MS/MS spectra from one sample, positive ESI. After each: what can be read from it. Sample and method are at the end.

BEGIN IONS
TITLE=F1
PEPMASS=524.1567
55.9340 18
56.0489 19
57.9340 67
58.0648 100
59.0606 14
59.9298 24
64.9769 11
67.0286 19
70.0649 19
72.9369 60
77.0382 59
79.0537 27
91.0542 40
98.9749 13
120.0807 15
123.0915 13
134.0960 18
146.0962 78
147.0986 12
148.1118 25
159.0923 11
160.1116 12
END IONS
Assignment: Low-mass fragments fit 159.0923 C10H11N2+, 148.1118 C10H14N+, 146.0962 C10H12N+, 123.0915 C7H11N2+, 120.0807 C8H10N+, 91.0542 C7H7+, 77.0382 C6H5+, 70.0649 C4H8N+, 59.0606 C2H7N2+, 58.0648 C3H8N+. Often a marker: 91.0542 (benzyl or tropylium), 70.0649 (proline immonium); isomers are possible. Retention 1330 s.

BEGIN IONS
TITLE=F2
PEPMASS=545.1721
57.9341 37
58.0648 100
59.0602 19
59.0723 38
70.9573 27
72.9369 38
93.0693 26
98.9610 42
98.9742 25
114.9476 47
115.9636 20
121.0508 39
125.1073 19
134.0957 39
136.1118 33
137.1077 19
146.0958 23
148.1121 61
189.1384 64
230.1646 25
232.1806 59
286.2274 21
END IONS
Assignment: Low-mass fragments fit 148.1121 C10H14N+, 137.1077 C8H13N2+, 136.1118 C9H14N+, 125.1073 C7H13N2+, 59.0602 C2H7N2+, 58.0648 C3H8N+. Retention 1331 s.

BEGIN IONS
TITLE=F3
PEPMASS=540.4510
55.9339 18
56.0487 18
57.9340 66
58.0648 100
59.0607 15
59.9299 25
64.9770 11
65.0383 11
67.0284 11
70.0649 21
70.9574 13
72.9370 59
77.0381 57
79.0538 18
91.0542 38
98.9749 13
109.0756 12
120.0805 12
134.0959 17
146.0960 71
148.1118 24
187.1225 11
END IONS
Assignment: Low-mass fragments fit 148.1118 C10H14N+, 120.0805 C8H10N+, 91.0542 C7H7+, 70.0649 C4H8N+, 65.0383 C5H5+, 59.0607 C2H7N2+, 58.0648 C3H8N+. Often a marker: 91.0542 (benzyl or tropylium), 70.0649 (proline immonium); isomers are possible. Retention 1331 s.

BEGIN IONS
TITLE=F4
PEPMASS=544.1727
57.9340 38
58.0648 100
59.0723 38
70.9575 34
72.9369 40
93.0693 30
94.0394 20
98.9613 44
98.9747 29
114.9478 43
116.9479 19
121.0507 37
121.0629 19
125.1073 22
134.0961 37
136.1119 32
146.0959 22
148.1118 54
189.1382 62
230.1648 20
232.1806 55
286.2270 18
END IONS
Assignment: Low-mass fragments fit 148.1118 C10H14N+, 136.1119 C9H14N+, 134.0961 C9H12N+, 125.1073 C7H13N2+, 58.0648 C3H8N+. Retention 1332 s.

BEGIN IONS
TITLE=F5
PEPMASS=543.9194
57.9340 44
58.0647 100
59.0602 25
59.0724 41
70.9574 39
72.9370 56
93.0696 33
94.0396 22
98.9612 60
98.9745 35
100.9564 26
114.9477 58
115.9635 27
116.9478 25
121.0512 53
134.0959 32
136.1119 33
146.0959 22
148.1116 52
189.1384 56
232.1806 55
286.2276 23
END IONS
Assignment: Low-mass fragments fit 136.1119 C9H14N+, 94.0396 C4H4N3+, 93.0696 C7H9+, 59.0602 C2H7N2+, 58.0647 C3H8N+. Retention 1334 s.

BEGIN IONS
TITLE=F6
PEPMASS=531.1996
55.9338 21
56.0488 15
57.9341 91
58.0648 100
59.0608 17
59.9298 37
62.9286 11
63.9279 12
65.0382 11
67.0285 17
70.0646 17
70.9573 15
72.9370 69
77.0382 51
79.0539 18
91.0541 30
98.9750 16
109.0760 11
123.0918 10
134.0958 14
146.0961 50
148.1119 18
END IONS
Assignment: Low-mass fragments fit 148.1119 C10H14N+, 123.0918 C7H11N2+, 109.0760 C6H9N2+, 91.0541 C7H7+, 79.0539 C6H7+, 77.0382 C6H5+, 65.0382 C5H5+, 59.0608 C2H7N2+, 58.0648 C3H8N+. Often a marker: 91.0541 (benzyl or tropylium); isomers are possible. Retention 1335 s.

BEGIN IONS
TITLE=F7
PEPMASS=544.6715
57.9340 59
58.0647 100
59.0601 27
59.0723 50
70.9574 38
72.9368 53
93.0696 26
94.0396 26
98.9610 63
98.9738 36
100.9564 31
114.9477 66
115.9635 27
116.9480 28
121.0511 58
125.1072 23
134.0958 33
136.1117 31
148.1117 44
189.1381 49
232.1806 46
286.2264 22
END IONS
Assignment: Low-mass fragments fit 148.1117 C10H14N+, 136.1117 C9H14N+, 125.1072 C7H13N2+, 94.0396 C4H4N3+, 93.0696 C7H9+, 59.0601 C2H7N2+, 58.0647 C3H8N+. Retention 1335 s.

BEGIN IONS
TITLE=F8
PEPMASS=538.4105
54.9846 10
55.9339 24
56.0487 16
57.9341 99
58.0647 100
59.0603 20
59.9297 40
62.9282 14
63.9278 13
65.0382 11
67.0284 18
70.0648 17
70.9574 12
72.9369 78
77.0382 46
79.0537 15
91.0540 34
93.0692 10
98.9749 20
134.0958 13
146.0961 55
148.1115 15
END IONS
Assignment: Low-mass fragments fit 146.0961 C10H12N+, 91.0540 C7H7+, 77.0382 C6H5+, 70.0648 C4H8N+, 65.0382 C5H5+, 59.0603 C2H7N2+. Often a marker: 91.0540 (benzyl or tropylium), 70.0648 (proline immonium); isomers are possible. Retention 1336 s.

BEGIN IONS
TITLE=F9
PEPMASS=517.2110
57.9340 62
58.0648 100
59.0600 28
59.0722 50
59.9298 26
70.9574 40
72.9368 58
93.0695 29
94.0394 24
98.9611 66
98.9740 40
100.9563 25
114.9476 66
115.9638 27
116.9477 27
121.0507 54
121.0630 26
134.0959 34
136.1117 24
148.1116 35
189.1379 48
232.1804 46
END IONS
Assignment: Low-mass fragments fit 93.0695 C7H9+, 59.0600 C2H7N2+, 58.0648 C3H8N+. Retention 1336 s.

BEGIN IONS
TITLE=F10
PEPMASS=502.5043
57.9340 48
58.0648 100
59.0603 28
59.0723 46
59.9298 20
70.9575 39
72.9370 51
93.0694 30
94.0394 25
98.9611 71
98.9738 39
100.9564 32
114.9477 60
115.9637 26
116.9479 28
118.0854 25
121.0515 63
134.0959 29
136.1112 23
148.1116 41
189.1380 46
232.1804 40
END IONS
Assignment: Low-mass fragments fit 59.0603 C2H7N2+, 58.0648 C3H8N+. Retention 1337 s.

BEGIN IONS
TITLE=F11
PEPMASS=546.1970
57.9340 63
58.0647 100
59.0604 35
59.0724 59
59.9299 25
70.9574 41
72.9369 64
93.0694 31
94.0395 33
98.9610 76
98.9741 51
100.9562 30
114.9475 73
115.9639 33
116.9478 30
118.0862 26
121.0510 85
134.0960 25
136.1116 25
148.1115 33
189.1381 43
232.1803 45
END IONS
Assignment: Low-mass fragments fit 118.0862 C5H12NO2+, 59.0604 C2H7N2+, 58.0647 C3H8N+. Retention 1339 s.

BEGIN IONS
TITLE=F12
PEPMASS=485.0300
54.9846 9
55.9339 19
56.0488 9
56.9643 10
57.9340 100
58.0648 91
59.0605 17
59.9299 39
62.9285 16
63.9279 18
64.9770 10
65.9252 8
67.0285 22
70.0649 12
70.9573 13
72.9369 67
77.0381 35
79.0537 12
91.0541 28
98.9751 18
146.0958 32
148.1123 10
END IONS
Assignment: Low-mass fragments fit 148.1123 C10H14N+, 91.0541 C7H7+, 70.0649 C4H8N+, 59.0605 C2H7N2+, 58.0648 C3H8N+. Often a marker: 91.0541 (benzyl or tropylium); isomers are possible. Retention 1339 s.

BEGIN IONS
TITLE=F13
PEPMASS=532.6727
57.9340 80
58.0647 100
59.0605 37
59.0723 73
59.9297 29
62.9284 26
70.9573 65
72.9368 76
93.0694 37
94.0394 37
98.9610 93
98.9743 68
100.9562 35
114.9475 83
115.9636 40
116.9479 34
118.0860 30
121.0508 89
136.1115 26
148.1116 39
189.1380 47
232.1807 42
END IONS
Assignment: Low-mass fragments fit 118.0860 C5H12NO2+, 59.0605 C2H7N2+, 58.0647 C3H8N+. Retention 1339 s.

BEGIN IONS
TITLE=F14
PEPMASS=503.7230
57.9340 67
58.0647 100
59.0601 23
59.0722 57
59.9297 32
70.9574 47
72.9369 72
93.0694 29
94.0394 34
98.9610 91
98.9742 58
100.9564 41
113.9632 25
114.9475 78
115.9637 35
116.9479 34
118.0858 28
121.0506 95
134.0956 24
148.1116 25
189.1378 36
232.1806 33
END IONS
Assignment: Low-mass fragments fit 59.0601 C2H7N2+, 58.0647 C3H8N+. Retention 1340 s.

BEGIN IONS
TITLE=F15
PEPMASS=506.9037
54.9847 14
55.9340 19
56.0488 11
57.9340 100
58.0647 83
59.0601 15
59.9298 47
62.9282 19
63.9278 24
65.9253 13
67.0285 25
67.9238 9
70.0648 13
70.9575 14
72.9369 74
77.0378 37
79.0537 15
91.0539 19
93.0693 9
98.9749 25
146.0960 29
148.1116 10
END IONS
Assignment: Low-mass fragments fit 91.0539 C7H7+, 70.0648 C4H8N+, 59.0601 C2H7N2+, 58.0647 C3H8N+. Often a marker: 91.0539 (benzyl or tropylium); isomers are possible. Retention 1341 s.

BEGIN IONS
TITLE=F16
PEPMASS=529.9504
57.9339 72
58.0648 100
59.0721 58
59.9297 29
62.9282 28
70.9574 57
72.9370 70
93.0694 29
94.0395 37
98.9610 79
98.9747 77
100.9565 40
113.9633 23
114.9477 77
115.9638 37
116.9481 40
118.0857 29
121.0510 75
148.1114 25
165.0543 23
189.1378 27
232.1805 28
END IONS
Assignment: Low-mass fragments fit 58.0648 C3H8N+. Retention 1342 s.

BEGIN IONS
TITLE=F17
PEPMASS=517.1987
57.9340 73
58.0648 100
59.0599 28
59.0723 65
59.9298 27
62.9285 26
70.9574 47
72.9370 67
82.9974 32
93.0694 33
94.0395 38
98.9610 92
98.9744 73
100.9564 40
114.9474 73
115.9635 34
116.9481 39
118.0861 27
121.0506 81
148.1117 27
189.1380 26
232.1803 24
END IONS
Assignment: Low-mass fragments fit 148.1117 C10H14N+, 118.0861 C5H12NO2+, 58.0648 C3H8N+. Retention 1342 s.

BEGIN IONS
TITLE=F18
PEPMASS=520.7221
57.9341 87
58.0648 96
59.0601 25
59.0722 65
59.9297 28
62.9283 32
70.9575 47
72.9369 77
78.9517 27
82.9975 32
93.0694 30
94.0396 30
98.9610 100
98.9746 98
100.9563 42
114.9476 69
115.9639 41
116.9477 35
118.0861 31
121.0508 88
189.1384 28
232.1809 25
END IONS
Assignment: Low-mass fragments fit 118.0861 C5H12NO2+, 94.0396 C4H4N3+, 59.0601 C2H7N2+, 58.0648 C3H8N+. Retention 1343 s.

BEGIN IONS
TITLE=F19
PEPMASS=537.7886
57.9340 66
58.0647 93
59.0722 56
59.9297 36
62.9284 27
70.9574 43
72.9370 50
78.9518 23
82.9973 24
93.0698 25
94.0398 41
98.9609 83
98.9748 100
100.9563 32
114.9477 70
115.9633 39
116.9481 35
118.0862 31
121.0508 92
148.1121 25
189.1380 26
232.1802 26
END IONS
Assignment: Low-mass fragments fit 148.1121 C10H14N+, 118.0862 C5H12NO2+, 94.0398 C4H4N3+, 93.0698 C7H9+, 58.0647 C3H8N+. Retention 1344 s.

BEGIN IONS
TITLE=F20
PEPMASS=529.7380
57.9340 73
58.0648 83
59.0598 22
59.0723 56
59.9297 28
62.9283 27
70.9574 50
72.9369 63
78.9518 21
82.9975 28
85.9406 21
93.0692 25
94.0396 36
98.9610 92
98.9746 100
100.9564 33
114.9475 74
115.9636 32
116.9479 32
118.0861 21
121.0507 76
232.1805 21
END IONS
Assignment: Low-mass fragments fit 118.0861 C5H12NO2+, 94.0396 C4H4N3+, 58.0648 C3H8N+. Retention 1345 s.

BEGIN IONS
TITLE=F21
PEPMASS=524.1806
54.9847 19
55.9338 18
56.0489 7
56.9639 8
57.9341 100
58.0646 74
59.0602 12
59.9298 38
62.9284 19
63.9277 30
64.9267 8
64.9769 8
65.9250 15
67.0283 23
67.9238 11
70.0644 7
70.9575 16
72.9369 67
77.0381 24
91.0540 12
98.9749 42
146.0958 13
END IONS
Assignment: Low-mass fragments fit 91.0540 C7H7+, 59.0602 C2H7N2+. Retention 1346 s.

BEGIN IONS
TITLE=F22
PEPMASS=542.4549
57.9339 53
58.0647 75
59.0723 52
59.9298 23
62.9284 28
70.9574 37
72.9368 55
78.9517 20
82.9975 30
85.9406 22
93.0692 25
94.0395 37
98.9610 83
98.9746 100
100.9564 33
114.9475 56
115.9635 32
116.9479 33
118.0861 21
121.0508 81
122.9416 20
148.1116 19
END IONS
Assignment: Low-mass fragments fit 118.0861 C5H12NO2+, 58.0647 C3H8N+. Retention 1346 s.

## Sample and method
Source given for the study: Water
Preparation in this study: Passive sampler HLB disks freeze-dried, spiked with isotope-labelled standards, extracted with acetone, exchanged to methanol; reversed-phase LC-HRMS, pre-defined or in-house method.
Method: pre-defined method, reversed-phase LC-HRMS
Material: drinking water passive sampler extract
